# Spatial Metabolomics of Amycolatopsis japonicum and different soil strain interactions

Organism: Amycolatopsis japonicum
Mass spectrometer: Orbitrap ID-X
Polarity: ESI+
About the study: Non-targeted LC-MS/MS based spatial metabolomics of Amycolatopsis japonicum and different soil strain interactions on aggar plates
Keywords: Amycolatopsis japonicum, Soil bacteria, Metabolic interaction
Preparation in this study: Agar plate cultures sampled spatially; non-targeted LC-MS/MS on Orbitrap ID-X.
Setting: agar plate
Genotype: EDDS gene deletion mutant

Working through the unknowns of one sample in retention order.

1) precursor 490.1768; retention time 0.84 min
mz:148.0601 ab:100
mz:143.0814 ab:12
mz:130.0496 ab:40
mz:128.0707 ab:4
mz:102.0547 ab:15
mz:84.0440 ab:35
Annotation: Reads as magnesium adduct ion (MgC17H30N4O11+).

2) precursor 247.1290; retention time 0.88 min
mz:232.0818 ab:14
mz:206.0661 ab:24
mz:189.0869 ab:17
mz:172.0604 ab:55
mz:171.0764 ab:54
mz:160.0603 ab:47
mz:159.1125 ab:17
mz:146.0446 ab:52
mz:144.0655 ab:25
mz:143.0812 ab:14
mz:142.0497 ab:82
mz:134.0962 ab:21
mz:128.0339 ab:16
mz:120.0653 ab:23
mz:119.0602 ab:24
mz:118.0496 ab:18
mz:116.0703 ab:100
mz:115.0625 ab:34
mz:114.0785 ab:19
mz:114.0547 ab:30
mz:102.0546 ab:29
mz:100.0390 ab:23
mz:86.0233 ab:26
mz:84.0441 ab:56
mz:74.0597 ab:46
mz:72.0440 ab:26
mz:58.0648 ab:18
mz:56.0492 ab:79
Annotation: Ion C10H19N2O5+, likely [M+H]+ of C10H18N2O5; structure open. Class: Carboxylic acids and derivatives.
Peak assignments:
  189.0869 C7H13N2O4+ (loss of C3H6O)
  172.0604 C7H10NO4+ (loss of C3H9NO)
  171.0764 C7H11N2O3+ (loss of C3H8O2)
  160.0603 C6H10NO4+ (loss of C4H9NO)
  159.1125 C7H15N2O2+ (loss of C3H4O3)
  146.0446 C5H8NO4+
  144.0655 C6H10NO3+
  143.0812 C6H11N2O2+
  142.0497 C6H8NO3+
  134.0962 C9H12N+
  128.0339 C5H6NO3+
  120.0653 C4H10NO3+
  119.0602 C7H7N2+
  118.0496 C4H8NO3+
  116.0703 C5H10NO2+
  114.0547 C5H8NO2+
  102.0546 C4H8NO2+
  100.0390 C4H6NO2+
  86.0233 C3H4NO2+
  84.0441 C4H6NO+
  74.0597 C3H8NO+
  72.0440 C3H6NO+
  58.0648 C3H8N+
  56.0492 C3H6N+

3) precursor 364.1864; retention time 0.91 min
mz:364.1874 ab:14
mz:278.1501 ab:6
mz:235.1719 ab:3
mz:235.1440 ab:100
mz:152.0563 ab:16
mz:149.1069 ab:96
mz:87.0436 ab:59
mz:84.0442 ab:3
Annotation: Best ion formula, uncertain: C18H26N3O5+.
Peak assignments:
  364.1874 C18H26N3O5+ (precursor)
  278.1501 C14H20N3O3+ (loss of C4H6O2)
  235.1440 C13H19N2O2+
  149.1069 C9H13N2+
  87.0436 C4H7O2+

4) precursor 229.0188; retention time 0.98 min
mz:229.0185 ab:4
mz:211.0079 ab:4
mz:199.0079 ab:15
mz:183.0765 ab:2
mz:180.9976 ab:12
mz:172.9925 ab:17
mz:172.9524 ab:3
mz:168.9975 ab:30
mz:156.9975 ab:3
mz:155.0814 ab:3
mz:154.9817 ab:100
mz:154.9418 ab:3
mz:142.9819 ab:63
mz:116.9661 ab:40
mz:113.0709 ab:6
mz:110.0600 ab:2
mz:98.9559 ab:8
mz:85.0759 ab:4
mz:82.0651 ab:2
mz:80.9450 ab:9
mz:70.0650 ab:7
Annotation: Mass differences fit CH2O to 199.0079, C2H4O2 to 168.9975.

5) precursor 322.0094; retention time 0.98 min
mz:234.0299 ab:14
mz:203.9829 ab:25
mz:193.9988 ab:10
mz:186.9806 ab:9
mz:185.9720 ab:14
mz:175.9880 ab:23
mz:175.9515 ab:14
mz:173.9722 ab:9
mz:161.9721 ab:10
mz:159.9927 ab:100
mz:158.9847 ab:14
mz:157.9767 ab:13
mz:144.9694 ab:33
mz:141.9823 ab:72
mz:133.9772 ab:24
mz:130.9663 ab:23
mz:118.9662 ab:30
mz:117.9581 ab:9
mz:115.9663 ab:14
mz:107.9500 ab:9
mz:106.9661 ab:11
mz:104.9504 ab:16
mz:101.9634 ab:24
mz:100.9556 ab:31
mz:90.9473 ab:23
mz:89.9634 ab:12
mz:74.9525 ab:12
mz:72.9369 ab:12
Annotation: Reads as inorganic or metal-containing ion.

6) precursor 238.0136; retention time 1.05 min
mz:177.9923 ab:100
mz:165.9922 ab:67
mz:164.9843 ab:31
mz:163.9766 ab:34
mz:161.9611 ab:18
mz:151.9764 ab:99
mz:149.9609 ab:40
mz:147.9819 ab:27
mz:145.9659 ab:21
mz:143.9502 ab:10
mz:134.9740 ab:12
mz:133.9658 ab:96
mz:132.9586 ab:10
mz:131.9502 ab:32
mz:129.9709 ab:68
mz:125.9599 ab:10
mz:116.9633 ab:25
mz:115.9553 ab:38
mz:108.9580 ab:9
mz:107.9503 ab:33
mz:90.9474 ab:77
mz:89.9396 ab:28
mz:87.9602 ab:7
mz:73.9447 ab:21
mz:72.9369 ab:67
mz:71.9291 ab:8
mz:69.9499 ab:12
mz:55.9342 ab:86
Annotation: Reads as inorganic or metal-containing ion.

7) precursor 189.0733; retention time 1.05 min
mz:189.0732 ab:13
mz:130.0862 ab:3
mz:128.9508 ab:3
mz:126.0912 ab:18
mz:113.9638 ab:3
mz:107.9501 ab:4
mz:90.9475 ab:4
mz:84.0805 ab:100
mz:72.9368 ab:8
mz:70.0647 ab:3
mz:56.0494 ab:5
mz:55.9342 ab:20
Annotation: Low-mass fragments fit 84.0805 C5H10N+. Often a marker: 84.0805 (lysine or pipecolate immonium); isomers are possible.

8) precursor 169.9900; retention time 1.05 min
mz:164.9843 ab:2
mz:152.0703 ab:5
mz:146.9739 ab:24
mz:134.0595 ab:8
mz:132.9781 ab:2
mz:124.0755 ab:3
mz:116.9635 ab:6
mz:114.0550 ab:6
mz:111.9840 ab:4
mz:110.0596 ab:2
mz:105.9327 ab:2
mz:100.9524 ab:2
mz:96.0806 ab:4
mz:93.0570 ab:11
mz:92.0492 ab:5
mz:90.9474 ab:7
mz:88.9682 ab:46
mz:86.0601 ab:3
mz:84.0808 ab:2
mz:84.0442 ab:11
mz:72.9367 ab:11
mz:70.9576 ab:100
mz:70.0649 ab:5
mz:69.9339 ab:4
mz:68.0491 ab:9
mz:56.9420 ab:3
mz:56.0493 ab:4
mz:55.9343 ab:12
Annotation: Not annotated.

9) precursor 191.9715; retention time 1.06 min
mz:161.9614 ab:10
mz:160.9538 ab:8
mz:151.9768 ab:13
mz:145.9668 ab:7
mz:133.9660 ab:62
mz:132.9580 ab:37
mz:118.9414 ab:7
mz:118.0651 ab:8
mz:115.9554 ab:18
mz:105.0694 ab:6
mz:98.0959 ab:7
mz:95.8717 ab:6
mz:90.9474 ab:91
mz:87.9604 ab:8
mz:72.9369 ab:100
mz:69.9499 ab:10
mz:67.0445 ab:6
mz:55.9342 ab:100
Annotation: Reads as inorganic or metal-containing ion.

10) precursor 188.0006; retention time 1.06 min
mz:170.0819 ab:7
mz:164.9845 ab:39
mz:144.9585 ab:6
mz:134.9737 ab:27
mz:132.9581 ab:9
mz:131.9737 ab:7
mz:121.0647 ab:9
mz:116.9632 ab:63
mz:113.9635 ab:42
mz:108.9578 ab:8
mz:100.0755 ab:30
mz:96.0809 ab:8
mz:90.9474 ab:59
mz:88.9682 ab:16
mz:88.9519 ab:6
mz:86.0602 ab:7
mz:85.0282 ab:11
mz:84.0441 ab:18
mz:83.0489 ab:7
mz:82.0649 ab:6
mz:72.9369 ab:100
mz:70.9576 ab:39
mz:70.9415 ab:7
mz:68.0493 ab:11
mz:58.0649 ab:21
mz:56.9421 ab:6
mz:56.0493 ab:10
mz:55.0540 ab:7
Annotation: Reads as inorganic or metal-containing ion.

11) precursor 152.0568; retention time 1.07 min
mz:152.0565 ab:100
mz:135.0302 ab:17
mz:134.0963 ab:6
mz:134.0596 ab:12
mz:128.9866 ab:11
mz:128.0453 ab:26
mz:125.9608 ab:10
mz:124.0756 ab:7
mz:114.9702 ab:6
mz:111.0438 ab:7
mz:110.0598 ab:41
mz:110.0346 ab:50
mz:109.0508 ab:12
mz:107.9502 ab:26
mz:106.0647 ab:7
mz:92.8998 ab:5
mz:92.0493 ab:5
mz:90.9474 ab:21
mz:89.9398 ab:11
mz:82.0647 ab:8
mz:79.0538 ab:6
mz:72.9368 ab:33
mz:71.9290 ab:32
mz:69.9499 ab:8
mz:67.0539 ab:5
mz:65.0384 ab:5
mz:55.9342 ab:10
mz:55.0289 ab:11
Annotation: The ion is C5H6N5O+.

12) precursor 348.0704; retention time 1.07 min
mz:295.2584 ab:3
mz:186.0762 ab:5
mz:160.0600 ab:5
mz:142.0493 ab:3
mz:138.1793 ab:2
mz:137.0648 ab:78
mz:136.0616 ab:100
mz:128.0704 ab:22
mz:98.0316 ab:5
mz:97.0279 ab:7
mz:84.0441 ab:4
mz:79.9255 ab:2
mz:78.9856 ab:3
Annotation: Likely adenosine 5'-monophosphate, Nc1ncnc2c1ncn2C1OC(COP(=O)(O)O)C(O)C1O or a close isomer (C10H14N5O7P, [M+H]+). Class: Purine nucleotides.
Peak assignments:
  160.0600 C6H10NO4+
  136.0616 C5H6N5+
  128.0704 C6H10NO2+
  97.0279 C5H5O2+
  84.0441 C4H6NO+
Candidates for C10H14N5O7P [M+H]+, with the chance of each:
  0.26 adenosine 5'-monophosphate, Nc1ncnc2c1ncn2C1OC(COP(=O)(O)O)C(O)C1O
  0.08 2'-Adenylic acid, Nc1ncnc2c1ncn2C1OC(CO)C(O)C1OP(=O)(O)O
  0.04 3'-AMP, Nc1ncnc2c1ncn2C1OC(CO)C(OP(=O)(O)O)C1O
  0.03 Alpha-adenosine monophosphate, Nc1ncnc2ncn(C3OC(COP(=O)(O)O)C(O)C3O)c12
  0.03 7-(5-O-phosphono-ribofuranosyl)-7H-purin-2-amine, N=c1nc2ncn(C3OC(COP(=O)(O)O)C(O)C3O)c2c[nH]1
  0.56 not listed

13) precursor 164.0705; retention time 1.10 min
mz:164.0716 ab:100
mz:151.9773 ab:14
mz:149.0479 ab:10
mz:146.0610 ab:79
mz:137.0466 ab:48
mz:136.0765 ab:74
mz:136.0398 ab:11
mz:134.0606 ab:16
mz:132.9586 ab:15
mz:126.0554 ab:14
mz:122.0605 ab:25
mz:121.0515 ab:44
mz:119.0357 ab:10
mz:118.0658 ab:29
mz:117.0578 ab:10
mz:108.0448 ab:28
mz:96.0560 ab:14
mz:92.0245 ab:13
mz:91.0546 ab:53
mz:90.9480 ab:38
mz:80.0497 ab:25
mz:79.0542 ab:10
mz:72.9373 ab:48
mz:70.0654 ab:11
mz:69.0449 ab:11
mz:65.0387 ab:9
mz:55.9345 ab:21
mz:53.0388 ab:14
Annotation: The ion is C9H10NO2+. May be an in-source fragment.
Peak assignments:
  164.0716 C9H10NO2+ (precursor)
  137.0466 C7H7NO2+•
  136.0398 C7H6NO2+ (loss of C2H4)
  134.0606 C8H8NO+ (loss of CH2O)
  126.0554 C6H8NO2+ (loss of C3H2)
  122.0605 C7H8NO+ (loss of C2H2O)
  121.0515 C7H7NO+•
  119.0357 C7H5NO+•
  118.0658 C8H8N+ (loss of CH2O2)
  117.0578 C8H7N+•
  108.0448 C6H6NO+ (loss of C3H4O)
  92.0245 C6H4O+•
  91.0546 C7H7+ (loss of C2H3NO2)
  80.0497 C5H6N+ (loss of C4H4O2)
  79.0542 C6H7+ (loss of C3H3NO2)
  65.0387 C5H5+ (loss of C4H5NO2)
  53.0388 C4H5+

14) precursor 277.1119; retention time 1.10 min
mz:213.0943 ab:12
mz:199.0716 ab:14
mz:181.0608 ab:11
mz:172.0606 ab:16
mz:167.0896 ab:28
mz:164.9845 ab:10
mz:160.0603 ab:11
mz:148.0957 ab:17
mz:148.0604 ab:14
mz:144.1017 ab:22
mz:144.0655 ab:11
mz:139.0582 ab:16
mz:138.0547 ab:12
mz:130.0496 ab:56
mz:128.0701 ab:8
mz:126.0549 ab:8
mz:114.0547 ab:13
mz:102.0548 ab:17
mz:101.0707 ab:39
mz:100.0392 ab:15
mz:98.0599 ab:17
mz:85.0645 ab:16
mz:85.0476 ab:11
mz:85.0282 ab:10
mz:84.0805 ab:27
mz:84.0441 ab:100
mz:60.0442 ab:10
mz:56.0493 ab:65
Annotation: Best ion formula, uncertain: C11H18NO7+. The selected precursor is its M+1 isotope peak.

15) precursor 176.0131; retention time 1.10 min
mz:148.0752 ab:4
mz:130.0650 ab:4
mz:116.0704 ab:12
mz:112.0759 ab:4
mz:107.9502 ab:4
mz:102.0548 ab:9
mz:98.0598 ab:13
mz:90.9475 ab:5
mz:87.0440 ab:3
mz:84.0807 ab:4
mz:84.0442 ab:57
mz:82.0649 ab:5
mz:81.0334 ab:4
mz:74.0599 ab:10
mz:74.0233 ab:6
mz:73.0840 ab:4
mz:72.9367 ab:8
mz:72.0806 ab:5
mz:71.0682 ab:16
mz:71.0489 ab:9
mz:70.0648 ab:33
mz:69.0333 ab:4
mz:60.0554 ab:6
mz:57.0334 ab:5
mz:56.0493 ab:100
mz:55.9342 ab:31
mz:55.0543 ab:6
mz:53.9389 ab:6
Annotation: Low-mass fragments fit 84.0442 C4H6NO+, 74.0233 C2H4NO2+, 57.0334 C3H5O+, 56.0493 C3H6N+. Often a marker: 84.0442 (glutamate or glutamine fragment); isomers are possible.

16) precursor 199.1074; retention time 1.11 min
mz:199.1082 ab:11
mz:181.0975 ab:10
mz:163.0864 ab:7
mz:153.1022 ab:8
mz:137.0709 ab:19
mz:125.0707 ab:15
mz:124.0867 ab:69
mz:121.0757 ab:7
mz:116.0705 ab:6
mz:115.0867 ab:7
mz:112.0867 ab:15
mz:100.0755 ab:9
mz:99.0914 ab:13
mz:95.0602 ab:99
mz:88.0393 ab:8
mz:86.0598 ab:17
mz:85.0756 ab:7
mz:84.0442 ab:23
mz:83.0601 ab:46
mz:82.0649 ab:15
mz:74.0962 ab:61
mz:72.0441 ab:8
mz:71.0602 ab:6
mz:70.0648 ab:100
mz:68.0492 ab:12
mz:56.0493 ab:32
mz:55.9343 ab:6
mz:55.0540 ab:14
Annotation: The ion is C9H15N2O3+. This scan alone may not settle the call.
Peak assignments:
  199.1082 C9H15N2O3+ (precursor)
  181.0975 C9H13N2O2+ (loss of H2O)
  163.0864 C9H11N2O+ (loss of 2 H2O)
  153.1022 C8H13N2O+ (loss of CH2O2)
  137.0709 C7H9N2O+ (loss of C2H6O2)
  125.0707 C6H9N2O+ (loss of C3H6O2)
  121.0757 C7H9N2+ (loss of C2H6O3)
  116.0705 C5H10NO2+ (loss of C4H5NO)
  115.0867 C5H11N2O+ (loss of C4H4O2)
  100.0755 C5H10NO+ (loss of C4H5NO2)
  99.0914 C5H11N2+
  95.0602 C5H7N2+
  88.0393 C3H6NO2+
  86.0598 C4H8NO+
  85.0756 C4H9N2+
  84.0442 C4H6NO+
  83.0601 C4H7N2+
  82.0649 C5H8N+
  74.0962 C4H12N+
  72.0441 C3H6NO+
  71.0602 C3H7N2+
  70.0648 C4H8N+
  68.0492 C4H6N+
  56.0493 C3H6N+
  55.0540 C4H7+

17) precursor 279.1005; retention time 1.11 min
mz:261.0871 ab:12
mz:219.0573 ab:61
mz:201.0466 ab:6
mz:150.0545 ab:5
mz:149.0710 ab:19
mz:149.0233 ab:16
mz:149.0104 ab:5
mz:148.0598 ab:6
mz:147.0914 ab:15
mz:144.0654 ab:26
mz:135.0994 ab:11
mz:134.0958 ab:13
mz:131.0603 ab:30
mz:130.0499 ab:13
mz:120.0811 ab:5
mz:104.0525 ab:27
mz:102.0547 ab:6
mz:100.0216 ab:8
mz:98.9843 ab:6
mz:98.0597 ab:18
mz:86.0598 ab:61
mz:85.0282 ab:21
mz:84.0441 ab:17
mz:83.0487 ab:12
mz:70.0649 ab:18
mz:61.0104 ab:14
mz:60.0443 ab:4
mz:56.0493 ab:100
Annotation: Low-mass fragments fit 147.0914 C9H11N2+, 144.0654 C6H10NO3+, 134.0958 C9H12N+, 131.0603 C8H7N2+, 130.0499 C5H8NO3+, 102.0547 C4H8NO2+, 98.0597 C5H8NO+, 86.0598 C4H8NO+, 85.0282 C4H5O2+, 84.0441 C4H6NO+, 83.0487 C5H7O+, 70.0649 C4H8N+, 56.0493 C3H6N+. Often a marker: 84.0441 (glutamate or glutamine fragment), 70.0649 (proline immonium); isomers are possible. Formula candidates: C13H16ClN4O+, score 0.27.

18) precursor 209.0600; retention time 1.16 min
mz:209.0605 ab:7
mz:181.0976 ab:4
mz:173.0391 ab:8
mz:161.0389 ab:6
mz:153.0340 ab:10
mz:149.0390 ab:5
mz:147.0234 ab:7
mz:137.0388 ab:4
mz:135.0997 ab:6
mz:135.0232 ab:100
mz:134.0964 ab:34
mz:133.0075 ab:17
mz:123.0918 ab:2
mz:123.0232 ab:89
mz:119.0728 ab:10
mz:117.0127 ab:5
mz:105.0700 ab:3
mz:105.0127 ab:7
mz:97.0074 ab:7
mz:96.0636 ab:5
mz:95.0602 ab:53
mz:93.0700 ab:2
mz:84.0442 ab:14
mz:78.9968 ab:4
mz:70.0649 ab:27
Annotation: Low-mass fragments fit 134.0964 C9H12N+, 95.0602 C5H7N2+, 84.0442 C4H6NO+, 70.0649 C4H8N+. Often a marker: 70.0649 (proline immonium); isomers are possible.

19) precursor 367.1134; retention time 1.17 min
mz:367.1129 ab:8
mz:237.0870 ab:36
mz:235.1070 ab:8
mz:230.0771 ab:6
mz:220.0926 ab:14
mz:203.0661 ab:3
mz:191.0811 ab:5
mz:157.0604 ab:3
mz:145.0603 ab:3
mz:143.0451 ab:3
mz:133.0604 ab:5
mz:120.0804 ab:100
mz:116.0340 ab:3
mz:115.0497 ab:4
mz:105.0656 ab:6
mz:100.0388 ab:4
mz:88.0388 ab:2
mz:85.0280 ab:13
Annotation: Formula candidates: C16H19N2O8+, score 0.78. If right, neutral C16H18N2O8, [M+H]+. Assuming C16H19N2O8+: peaks explained: 237.0870 C11H13N2O4+, 235.1070 C12H15N2O3+, 191.0811 C10H11N2O2+, 133.0604 C4H9N2O3+, 120.0804 C8H10N+, 105.0656 C3H9N2O2+, 85.0280 C4H5O2+.
